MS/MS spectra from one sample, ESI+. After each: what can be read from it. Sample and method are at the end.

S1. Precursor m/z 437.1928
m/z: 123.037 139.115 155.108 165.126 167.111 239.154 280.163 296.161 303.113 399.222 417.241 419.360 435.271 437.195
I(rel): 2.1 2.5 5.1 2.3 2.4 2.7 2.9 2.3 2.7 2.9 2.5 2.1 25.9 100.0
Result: Ion formula probably C24H30NaO6+. This scan alone may not settle the call. Elutes at 5.0 min.

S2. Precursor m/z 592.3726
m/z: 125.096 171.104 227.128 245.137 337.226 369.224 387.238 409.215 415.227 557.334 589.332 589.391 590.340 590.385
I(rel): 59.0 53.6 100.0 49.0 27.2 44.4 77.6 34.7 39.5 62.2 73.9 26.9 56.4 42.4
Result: Precursor loses H2O + NH3 to 557.334. Fragments with one fitting formula: 125.096 C8H13O+. Elutes at 5.0 min.

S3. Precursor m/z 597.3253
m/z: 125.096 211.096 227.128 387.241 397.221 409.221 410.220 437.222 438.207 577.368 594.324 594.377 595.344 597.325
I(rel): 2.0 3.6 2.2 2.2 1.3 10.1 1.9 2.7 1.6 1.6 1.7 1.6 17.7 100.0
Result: The ion is C29H50NaO11+. This scan alone may not settle the call. Elutes at 5.0 min.

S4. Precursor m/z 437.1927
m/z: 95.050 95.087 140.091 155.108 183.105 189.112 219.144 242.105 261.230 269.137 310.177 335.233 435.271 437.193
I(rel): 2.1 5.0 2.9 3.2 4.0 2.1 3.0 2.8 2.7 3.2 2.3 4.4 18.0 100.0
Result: Ion formula probably C24H30NaO6+. This scan alone may not settle the call. Elutes at 5.0 min.

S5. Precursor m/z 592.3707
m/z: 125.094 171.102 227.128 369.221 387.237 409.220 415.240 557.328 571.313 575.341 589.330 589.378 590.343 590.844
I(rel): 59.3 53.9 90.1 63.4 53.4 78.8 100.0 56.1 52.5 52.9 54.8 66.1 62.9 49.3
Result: The ion is C29H54NO11+. This scan alone may not settle the call. Elutes at 5.0 min.

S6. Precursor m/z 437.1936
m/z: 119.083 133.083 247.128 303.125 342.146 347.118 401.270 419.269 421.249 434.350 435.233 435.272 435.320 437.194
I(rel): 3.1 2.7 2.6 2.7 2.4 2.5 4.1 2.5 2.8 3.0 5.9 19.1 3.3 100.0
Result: Ion formula probably C24H30NaO6+. This scan alone may not settle the call. Elutes at 5.0 min.

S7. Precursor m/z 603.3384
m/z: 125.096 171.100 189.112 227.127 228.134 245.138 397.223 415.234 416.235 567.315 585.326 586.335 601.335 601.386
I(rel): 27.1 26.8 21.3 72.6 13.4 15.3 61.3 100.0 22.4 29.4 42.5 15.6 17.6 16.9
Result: Ion formula probably C30H51O12+. Elutes at 5.0 min.
Fragment ions: 125.096 C8H13O+; 189.112 C9H17O4+; 227.127 C12H19O4+; 245.138 C12H21O5+; 397.223 C21H33O7+; 415.234 C21H35O8+; 567.315 C30H47O10+ (2 H2O lost); 585.326 C30H49O11+ (H2O lost); 586.335 C30H50O11+•

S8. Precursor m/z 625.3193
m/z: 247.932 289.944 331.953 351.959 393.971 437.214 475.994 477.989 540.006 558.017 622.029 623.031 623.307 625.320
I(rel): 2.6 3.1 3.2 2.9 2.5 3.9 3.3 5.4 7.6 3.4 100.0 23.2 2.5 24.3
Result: Ion formula probably C30H50NaO12+. This ion alone may not settle the call. Much of the strong signal is not assigned to this ion. Elutes at 5.0 min.

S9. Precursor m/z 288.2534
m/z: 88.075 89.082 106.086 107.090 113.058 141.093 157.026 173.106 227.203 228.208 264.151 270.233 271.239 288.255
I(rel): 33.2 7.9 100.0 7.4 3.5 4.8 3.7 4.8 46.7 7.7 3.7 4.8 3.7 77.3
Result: Fragments with one fitting formula: 106.086 C4H12NO2+, 88.075 C4H10NO+. Elutes at 5.0 min.

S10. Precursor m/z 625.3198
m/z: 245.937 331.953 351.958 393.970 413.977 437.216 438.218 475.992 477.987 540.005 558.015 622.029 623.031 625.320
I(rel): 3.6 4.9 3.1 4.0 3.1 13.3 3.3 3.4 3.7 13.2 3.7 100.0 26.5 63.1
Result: Ion formula probably C30H50NaO12+. This ion alone may not settle the call. Much of the strong signal is not assigned to this ion. Elutes at 5.0 min.

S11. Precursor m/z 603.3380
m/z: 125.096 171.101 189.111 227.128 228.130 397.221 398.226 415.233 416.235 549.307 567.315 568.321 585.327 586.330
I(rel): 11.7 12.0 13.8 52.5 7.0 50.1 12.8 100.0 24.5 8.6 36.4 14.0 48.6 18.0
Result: Ion formula probably C30H51O12+. Elutes at 5.1 min.
Fragment ions: 125.096 C8H13O+; 171.101 C9H15O3+; 227.128 C12H19O4+; 397.221 C21H33O7+; 415.233 C21H35O8+; 549.307 C30H45O9+ (3 H2O lost); 567.315 C30H47O10+ (2 H2O lost); 585.327 C30H49O11+ (H2O lost)

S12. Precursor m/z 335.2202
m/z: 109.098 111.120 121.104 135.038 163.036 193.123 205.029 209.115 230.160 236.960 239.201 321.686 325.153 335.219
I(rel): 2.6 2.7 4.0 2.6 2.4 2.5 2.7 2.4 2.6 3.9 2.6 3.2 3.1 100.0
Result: Ion formula probably C18H32NaO4+. This scan alone may not settle the call. Elutes at 5.1 min.

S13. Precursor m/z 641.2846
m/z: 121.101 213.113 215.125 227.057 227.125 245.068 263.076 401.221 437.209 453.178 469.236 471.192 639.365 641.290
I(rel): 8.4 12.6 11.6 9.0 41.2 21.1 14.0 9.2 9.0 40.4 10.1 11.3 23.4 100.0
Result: Fragments with one fitting formula: 121.101 C9H13+. Elutes at 5.1 min.

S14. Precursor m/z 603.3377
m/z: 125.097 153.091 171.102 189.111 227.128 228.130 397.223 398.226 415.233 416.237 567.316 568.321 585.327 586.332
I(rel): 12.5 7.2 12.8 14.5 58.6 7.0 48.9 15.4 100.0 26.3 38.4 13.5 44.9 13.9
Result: Ion formula probably C30H51O12+. Elutes at 5.1 min.
Fragment ions: 125.097 C8H13O+; 153.091 C9H13O2+; 171.102 C9H15O3+; 189.111 C9H17O4+; 227.128 C12H19O4+; 397.223 C21H33O7+; 415.233 C21H35O8+; 567.316 C30H47O10+ (2 H2O lost); 585.327 C30H49O11+ (H2O lost)

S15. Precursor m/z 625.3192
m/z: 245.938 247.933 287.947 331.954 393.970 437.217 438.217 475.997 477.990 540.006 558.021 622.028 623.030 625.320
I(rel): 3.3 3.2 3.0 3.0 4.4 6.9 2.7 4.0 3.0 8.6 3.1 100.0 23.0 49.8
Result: Ion formula probably C30H50NaO12+. This ion alone may not settle the call. Much of the strong signal is not assigned to this ion. Elutes at 5.1 min.

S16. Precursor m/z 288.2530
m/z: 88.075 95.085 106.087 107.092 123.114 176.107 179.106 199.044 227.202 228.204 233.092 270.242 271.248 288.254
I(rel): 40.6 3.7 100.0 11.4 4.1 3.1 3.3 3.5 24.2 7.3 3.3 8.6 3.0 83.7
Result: [M+H]+ of C16H33NO3; a weak lead is Lauryl diethanolamide, CCCCCCCCCCCC(=O)N(CCO)CCO or something close to it. This scan alone may not settle the call. Estimated probability 0.54. Elutes at 5.1 min.
Fragment ions: 88.075 C4H10NO+; 106.087 C4H12NO2+; 270.242 C16H32NO2+ (H2O lost); 288.254 C16H34NO3+ precursor
Structure candidates for C16H33NO3 [M+H]+, most likely first: Lauryl diethanolamide, CCCCCCCCCCCC(=O)N(CCO)CCO 0.54; something else 0.46

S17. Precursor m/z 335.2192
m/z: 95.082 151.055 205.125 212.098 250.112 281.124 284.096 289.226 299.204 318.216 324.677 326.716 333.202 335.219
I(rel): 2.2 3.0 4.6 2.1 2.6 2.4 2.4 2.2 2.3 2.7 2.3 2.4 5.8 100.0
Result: Ion formula probably C18H32NaO4+. Elutes at 5.1 min.

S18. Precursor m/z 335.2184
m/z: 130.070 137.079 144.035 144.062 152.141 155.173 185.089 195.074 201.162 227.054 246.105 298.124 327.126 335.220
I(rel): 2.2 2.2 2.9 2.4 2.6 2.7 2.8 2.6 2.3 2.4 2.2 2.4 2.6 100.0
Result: Ion formula probably C18H32NaO4+. This scan alone may not settle the call. Elutes at 5.1 min.

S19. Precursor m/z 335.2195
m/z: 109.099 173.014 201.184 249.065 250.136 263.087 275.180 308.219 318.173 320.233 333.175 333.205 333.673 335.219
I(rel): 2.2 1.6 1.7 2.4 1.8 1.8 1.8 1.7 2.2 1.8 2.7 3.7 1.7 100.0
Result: Ion formula probably C18H32NaO4+. Elutes at 5.1 min.

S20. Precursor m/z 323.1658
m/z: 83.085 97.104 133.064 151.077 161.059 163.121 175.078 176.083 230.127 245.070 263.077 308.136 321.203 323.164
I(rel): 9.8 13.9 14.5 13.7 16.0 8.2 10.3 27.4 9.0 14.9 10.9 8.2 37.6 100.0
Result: Ion formula probably C21H23O3+. This scan alone may not settle the call. Elutes at 5.1 min.

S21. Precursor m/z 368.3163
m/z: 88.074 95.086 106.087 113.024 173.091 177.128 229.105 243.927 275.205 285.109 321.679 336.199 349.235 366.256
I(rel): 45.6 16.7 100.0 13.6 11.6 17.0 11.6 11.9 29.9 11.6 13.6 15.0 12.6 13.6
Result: Fragments with one fitting formula: 113.024 C5H5O3+, 95.086 C7H11+. Elutes at 5.2 min.

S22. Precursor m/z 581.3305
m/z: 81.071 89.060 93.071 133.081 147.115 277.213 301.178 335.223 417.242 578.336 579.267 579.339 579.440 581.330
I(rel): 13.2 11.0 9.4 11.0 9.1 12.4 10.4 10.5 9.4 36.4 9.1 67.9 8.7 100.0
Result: Ion formula probably C26H54NaO10S+. The call may need more than this one scan. Elutes at 5.2 min.

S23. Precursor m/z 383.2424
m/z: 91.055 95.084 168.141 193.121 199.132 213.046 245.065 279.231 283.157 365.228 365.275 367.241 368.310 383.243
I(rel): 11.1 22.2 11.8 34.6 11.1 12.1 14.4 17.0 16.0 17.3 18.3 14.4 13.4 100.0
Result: Ion formula probably C21H35O6+. Elutes at 5.2 min.

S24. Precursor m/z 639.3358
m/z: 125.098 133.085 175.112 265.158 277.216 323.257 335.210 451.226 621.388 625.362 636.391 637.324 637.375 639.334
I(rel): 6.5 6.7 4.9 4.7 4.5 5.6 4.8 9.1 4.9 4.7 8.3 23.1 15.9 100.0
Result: Ion formula probably C31H52NaO12+. This scan alone may not settle the call. Elutes at 5.2 min.

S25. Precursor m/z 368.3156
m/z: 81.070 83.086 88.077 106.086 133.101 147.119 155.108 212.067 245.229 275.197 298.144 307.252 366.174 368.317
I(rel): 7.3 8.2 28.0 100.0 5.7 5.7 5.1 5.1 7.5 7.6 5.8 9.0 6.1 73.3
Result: Tentatively the lipid FA 18:2 amide of diethanolamine (C22H41NO3, [M+H]+). Estimated probability 0.58. Elutes at 5.2 min.
Fragment ions: 81.070 C6H9+; 83.086 C6H11+; 106.086 C4H12NO2+; 133.101 C10H13+; 368.317 C22H42NO3+ precursor

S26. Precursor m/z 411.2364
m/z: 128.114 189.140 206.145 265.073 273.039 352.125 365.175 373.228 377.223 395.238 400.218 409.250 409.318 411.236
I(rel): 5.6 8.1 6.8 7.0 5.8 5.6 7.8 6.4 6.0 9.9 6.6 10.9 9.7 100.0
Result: Ion formula probably C22H35O7+. This scan alone may not settle the call. Elutes at 5.2 min.

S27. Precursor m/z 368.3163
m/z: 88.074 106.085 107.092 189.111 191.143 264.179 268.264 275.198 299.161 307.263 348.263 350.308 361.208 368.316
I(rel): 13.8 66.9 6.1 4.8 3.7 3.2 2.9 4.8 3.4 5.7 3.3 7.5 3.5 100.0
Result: Tentatively the lipid FA 18:2 amide of diethanolamine (C22H41NO3, [M+H]+). Estimated probability 0.58. Elutes at 5.3 min.
Fragment ions: 106.085 C4H12NO2+; 191.143 C13H19O+; 268.264 C17H34NO+; 307.263 C20H35O2+ (C2H7NO lost); 368.316 C22H42NO3+ precursor

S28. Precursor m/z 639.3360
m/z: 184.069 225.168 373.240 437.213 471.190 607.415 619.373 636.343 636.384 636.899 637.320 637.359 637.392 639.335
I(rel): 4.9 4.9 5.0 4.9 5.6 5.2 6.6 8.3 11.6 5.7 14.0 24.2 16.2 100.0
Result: Ion formula probably C31H52NaO12+. This scan alone may not settle the call. Elutes at 5.3 min.

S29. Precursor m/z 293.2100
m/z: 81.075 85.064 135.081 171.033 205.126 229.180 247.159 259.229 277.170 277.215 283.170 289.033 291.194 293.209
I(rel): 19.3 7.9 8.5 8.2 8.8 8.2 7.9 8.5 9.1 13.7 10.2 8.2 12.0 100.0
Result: Ion formula probably C18H29O3+. This scan alone may not settle the call. Elutes at 5.3 min.
